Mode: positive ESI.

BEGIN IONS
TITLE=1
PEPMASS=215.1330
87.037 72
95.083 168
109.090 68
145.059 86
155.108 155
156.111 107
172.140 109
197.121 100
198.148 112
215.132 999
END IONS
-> Not annotated. Eluted at 2.3 min.

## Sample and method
Organism: Homo sapiens
MS platform: maXis
Study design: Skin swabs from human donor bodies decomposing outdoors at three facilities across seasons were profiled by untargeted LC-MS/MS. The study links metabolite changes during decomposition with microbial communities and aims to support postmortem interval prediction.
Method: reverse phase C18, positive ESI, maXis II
Treatment: decomposition of donor body outdoors
Clinical group: deceased
Extract: 80% methanol
Material: skin swab
Title: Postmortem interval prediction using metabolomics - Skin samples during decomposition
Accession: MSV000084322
